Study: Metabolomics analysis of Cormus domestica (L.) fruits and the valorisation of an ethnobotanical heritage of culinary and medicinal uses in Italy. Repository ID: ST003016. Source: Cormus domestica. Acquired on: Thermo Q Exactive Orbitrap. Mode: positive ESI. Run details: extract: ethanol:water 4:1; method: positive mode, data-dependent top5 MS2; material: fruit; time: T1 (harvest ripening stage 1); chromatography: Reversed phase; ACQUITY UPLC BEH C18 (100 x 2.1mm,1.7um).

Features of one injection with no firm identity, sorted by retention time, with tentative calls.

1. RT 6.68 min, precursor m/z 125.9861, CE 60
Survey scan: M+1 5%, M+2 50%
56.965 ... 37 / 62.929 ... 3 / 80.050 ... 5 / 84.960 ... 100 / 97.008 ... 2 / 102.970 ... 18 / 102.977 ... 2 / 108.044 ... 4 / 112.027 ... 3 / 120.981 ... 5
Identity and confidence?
Reads as calcium adduct ion (CaC3H4NO2+).

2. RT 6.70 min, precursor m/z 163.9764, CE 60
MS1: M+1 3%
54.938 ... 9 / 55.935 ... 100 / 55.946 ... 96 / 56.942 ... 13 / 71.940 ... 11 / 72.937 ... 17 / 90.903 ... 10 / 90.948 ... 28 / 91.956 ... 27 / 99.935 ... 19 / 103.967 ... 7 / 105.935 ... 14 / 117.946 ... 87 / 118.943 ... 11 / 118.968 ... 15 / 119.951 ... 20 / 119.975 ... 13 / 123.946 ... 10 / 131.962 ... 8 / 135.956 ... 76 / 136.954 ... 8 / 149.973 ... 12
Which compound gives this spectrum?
Reads as inorganic or metal-containing ion.

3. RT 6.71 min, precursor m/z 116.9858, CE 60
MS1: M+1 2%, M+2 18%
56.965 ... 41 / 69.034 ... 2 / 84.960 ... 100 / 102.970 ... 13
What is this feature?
Reads as inorganic or metal-containing ion.

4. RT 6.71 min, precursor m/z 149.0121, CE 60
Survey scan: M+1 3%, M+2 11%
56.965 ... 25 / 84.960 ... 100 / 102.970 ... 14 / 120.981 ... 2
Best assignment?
Reads as calcium adduct ion (CaC3H9O4+).

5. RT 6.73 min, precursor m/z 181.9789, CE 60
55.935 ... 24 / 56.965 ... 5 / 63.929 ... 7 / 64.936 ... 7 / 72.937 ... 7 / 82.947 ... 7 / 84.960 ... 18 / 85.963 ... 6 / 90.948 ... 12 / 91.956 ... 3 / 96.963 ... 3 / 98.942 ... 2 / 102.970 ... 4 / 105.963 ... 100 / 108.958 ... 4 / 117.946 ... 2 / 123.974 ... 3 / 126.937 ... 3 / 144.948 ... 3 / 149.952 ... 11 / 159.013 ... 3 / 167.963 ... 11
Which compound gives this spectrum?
Reads as inorganic or metal-containing ion.

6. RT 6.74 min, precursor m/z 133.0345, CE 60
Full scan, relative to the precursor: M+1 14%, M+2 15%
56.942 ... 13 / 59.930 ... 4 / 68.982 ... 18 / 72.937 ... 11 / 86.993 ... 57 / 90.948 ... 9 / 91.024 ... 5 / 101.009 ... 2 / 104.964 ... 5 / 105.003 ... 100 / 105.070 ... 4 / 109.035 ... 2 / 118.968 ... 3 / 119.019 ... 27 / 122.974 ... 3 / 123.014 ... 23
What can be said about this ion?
Reads as magnesium adduct ion (MgC3H9O4+).

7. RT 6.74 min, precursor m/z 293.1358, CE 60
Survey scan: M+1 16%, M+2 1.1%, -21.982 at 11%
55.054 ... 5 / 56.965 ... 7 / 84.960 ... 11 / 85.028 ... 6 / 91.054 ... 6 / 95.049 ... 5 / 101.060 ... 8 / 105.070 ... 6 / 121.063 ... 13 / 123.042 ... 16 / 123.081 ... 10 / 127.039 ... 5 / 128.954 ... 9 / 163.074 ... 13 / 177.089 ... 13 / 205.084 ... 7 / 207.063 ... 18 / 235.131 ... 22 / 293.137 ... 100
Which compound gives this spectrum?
Likely formula C14H22O5 ([M+Na]+, ion C14H22NaO5+).

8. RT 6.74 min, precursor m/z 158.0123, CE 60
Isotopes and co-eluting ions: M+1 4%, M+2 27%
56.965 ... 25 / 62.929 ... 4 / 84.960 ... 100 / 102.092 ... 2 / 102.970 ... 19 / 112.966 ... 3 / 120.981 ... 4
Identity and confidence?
Reads as inorganic or metal-containing ion.
